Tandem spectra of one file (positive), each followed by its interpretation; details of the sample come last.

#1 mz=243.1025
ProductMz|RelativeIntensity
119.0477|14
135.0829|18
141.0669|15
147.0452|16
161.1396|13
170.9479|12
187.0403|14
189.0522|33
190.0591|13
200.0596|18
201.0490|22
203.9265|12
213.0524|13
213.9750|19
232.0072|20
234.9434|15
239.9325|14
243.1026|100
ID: The ion is C15H15O3+. A better scan would help confirm this. Eluted at 7.7 min.

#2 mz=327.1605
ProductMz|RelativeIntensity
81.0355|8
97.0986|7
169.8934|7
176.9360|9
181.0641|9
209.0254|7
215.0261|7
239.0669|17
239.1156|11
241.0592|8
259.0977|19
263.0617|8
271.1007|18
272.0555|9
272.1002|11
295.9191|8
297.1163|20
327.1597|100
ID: The ion is C20H23O4+. A better scan would help confirm this. Eluted at 7.5 min.

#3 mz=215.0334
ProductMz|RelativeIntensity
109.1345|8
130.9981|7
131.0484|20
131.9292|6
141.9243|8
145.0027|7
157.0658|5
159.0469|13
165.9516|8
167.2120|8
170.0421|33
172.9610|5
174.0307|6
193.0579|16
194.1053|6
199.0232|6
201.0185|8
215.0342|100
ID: Ion formula probably C12H7O4+. Eluted at 6.7 min.

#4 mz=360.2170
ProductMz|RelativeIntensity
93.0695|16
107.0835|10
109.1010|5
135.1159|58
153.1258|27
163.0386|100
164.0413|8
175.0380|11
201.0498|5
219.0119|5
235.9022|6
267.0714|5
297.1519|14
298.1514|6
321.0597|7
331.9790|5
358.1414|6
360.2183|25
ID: Ion formula probably C21H30NO4+. A better scan would help confirm this. (p = 0.81). Eluted at 6.1 min.
Fragment ions: m/z 360.2183 precursor; m/z 175.0380 C10H7O3+; m/z 163.0386 C9H7O3+; m/z 153.1258 C10H17O+; m/z 135.1159 C10H15+; m/z 109.1010 C8H13+; m/z 93.0695 C7H9+

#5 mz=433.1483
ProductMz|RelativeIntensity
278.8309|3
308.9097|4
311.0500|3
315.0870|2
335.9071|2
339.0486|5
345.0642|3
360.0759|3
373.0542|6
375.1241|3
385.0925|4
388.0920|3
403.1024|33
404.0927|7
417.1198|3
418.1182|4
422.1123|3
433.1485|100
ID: Likely formula C22H24O9 ([M+H]+, ion C22H25O9+). Likely class: Flavonoids. (p = 0.87). Eluted at 5.5 min.
Candidates for C22H24O9 [M+H]+, with the chance of each: Agecorynin C, COc1cc(OC)c(-c2cc(=O)c3c(OC)c(OC)c(OC)c(OC)c3o2)cc1OC (0.08); COc1cc(-c2oc3c(OC)c(OC)cc(OC)c3c(=O)c2OC)cc(OC)c1OC (0.04); other (0.88)
Fragment ions: m/z 433.1485 precursor; m/z 417.1198 C21H21O9+ (CH4 lost); m/z 403.1024 C20H19O9+ (C2H6 lost); m/z 385.0925 C20H17O8+ (C2H8O lost); m/z 315.0870 C17H15O6+

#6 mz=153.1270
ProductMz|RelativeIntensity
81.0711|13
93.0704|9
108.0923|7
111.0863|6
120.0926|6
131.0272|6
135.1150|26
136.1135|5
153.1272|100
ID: Likely formula C10H16O ([M+H]+, ion C10H17O+). Eluted at 6.2 min.

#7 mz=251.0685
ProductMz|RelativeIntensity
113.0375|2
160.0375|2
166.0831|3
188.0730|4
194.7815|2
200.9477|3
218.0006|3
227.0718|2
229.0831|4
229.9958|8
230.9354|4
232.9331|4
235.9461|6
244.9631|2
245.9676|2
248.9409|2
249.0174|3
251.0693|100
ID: The ion is C14H12NaO3+. Another ion of the same compound would help confirm this. Eluted at 6.2 min.

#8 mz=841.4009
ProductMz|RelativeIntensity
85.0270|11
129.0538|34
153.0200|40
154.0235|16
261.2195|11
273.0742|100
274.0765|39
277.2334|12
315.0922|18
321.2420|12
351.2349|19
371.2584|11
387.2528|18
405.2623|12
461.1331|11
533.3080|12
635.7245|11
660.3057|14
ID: Ion formula probably C45H61O15+. A better scan would help confirm this. (p = 0.70). Eluted at 8.1 min.
Fragment ions: m/z 533.3080 C30H45O8+; m/z 405.2623 C24H37O5+; m/z 387.2528 C24H35O4+; m/z 371.2584 C24H35O3+; m/z 351.2349 C17H35O7+; m/z 321.2420 C20H33O3+; m/z 315.0922 C10H19O11+; m/z 273.0742 C15H13O5+; m/z 261.2195 C18H29O+; m/z 129.0538 C6H9O3+; m/z 85.0270 C4H5O2+

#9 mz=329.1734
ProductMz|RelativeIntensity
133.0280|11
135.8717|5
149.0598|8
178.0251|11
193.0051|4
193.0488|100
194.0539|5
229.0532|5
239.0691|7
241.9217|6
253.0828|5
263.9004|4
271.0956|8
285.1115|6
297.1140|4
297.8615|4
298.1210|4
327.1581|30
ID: Likely formula C20H24O4 ([M+H]+, ion C20H25O4+). (p = 0.87). Eluted at 7.7 min.
Candidates for C20H24O4 [M+H]+, with the chance of each: COc1cc2oc(=O)ccc2cc1OCC=C(C)CCC=C(C)C (0.12); COc1cc2ccc(=O)oc2cc1OCC=C(C)CCC=C(C)C (0.10); COc1ccc2cc(OCC=C(C)CCC=C(C)C)c(=O)oc2c1 (0.07); COc1c(OCC=C(C)CCC=C(C)C)ccc2ccc(=O)oc12 (0.04); other (0.67)
Fragment ions: m/z 285.1115 C17H17O4+ (C3H8 lost); m/z 271.0956 C16H15O4+ (C4H10 lost); m/z 193.0488 C10H9O4+; m/z 149.0598 C9H9O2+; m/z 133.0280 C8H5O2+

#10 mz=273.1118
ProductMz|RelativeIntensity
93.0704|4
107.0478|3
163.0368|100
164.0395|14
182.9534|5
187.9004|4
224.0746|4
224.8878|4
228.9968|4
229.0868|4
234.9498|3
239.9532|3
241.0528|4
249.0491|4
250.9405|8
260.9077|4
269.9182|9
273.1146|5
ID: The ion is C16H17O4+. A better scan would help confirm this. Much of the strong signal is not assigned to this ion. Eluted at 6.0 min.

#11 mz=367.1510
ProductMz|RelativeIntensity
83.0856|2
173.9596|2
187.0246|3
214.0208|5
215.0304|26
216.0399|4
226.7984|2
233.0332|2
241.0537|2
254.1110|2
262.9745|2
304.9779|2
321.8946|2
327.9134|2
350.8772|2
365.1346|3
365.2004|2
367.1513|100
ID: Likely formula C20H24O5 ([M+Na]+, ion C20H24NaO5+). (p = 0.74). Eluted at 5.6 min.
Fragment ions: m/z 367.1513 precursor; m/z 215.0304 C10H8NaO4+; m/z 83.0856 C6H11+

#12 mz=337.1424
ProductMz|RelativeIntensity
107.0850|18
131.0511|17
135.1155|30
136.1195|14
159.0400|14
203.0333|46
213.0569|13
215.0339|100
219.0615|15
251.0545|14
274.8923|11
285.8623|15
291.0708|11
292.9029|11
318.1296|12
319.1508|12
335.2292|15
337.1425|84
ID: Ion formula probably C21H21O4+. Eluted at 6.7 min.

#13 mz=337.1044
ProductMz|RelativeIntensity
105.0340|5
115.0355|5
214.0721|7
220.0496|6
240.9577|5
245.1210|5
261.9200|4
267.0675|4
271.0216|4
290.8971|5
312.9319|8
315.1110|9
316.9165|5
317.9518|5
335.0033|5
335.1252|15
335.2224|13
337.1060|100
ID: Ion formula probably C18H18NaO5+. Another ion of the same compound would help confirm this. Eluted at 6.3 min.

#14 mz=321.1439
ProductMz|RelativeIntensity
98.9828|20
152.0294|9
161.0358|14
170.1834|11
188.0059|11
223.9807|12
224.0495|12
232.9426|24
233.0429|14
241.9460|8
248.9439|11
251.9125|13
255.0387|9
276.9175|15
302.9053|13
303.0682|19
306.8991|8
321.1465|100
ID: Ion formula probably C19H22NaO3+. Another ion of the same compound would help confirm this. Much of the strong signal is not assigned to this ion. Eluted at 8.2 min.

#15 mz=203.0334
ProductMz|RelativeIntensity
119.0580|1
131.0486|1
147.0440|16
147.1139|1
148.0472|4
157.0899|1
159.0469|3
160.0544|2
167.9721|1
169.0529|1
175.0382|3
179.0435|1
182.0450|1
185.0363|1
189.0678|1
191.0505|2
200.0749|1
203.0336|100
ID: Likely formula C11H6O4 ([M+H]+, ion C11H7O4+). Likely class: Coumarins and derivatives. (p = 0.89). Eluted at 6.7 min.
Candidates for C11H6O4 [M+H]+, with the chance of each: Bergaptol, O=c1ccc2c(O)c3ccoc3cc2o1 (0.43); Xanthotoxol, O=c1ccc2cc3ccoc3c(O)c2o1 (0.13); Heratomol, O=c1ccc2cc(O)c3occc3c2o1 (0.05); Isobergaptol, O=c1ccc2c(O)cc3occc3c2o1 (0.04); other (0.35)
Fragment ions: m/z 203.0336 precursor; m/z 175.0382 C10H7O3+ (CO lost); m/z 147.0440 C9H7O2+ (C2O2 lost); m/z 131.0486 C9H7O+ (C2O3 lost)

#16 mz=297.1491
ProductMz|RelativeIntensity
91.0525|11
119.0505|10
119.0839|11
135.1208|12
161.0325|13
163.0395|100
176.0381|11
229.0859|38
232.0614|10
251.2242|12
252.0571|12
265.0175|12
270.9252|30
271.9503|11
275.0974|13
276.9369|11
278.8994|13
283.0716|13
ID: Likely formula C19H20O3 ([M+H]+, ion C19H21O3+). Much of the strong signal is not assigned to this ion. Eluted at 5.6 min.

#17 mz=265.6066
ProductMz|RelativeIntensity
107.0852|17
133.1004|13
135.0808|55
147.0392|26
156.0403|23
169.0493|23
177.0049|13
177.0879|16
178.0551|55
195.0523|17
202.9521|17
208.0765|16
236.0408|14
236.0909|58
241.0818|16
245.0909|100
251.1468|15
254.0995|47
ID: No confident match or formula. Eluted at 6.1 min.

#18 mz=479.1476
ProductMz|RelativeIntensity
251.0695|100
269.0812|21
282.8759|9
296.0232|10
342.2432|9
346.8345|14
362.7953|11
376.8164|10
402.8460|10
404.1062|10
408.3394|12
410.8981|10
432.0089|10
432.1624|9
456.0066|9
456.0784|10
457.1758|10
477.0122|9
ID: The ion is C28H24NaO6+. A better scan would help confirm this. (p = 0.96). Eluted at 7.1 min.
Fragment ions: m/z 269.0812 C16H13O4+

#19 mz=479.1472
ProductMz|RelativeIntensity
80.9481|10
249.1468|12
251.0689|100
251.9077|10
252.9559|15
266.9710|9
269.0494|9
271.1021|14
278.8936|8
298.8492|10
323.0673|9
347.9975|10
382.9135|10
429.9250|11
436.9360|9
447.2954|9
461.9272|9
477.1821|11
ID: The ion is C28H24NaO6+. A better scan would help confirm this. (p = 0.97). Eluted at 5.9 min.

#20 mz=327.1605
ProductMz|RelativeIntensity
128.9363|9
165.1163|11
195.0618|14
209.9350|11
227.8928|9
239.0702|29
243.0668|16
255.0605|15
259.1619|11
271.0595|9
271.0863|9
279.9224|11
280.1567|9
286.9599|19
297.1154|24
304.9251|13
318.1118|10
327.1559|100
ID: Ion formula probably C20H23O4+. A better scan would help confirm this. Eluted at 7.0 min.

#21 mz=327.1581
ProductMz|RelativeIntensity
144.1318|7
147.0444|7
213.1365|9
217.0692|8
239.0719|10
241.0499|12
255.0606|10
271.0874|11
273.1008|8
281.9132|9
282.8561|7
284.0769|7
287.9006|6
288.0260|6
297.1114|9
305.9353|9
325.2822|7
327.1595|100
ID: Ion formula probably C20H23O4+. Eluted at 6.4 min.

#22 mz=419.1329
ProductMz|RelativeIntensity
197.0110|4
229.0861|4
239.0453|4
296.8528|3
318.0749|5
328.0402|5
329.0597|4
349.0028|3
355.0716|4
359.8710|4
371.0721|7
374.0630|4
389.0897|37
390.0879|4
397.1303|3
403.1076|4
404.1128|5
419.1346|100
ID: Likely formula C21H22O9 ([M+H]+, ion C21H23O9+). Eluted at 6.3 min.

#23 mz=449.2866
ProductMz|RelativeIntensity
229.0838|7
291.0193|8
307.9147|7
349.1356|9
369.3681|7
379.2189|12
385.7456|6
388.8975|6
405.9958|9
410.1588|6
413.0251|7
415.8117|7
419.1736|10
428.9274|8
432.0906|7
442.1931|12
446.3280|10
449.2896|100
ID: The ion is C24H42NaO6+. Another ion of the same compound would help confirm this. Eluted at 7.5 min.

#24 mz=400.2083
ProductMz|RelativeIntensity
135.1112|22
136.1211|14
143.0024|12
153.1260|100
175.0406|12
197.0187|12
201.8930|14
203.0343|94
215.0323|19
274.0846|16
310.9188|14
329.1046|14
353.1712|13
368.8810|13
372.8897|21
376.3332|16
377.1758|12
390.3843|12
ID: Ion formula probably C23H30NO5+. A better scan would help confirm this. (p = 0.85). Eluted at 6.7 min.
Fragment ions: m/z 353.1712 C22H25O4+ (CH5NO lost); m/z 215.0323 C12H7O4+; m/z 203.0343 C11H7O4+; m/z 153.1260 C10H17O+

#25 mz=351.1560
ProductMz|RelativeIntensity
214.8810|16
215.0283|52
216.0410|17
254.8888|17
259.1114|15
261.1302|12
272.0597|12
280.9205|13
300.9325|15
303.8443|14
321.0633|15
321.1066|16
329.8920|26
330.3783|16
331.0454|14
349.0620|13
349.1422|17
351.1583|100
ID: The ion is C20H24NaO4+. A better scan would help confirm this. Much of the strong signal is not assigned to this ion. Eluted at 7.7 min.

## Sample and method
Organism or sample type: Citrus sinensis
Mass spectrometer: maXis 4G
Preparation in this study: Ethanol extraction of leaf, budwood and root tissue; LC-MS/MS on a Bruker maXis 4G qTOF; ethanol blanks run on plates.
This injection: extract: ethanol; material: Budwood; setting: orchard grove; strain: Ruby Red scion; health: Non-Survivor; genotype: rootstock 897 (Cleo x Flying Dragon Trifoliate); disease rating: 3
Dataset: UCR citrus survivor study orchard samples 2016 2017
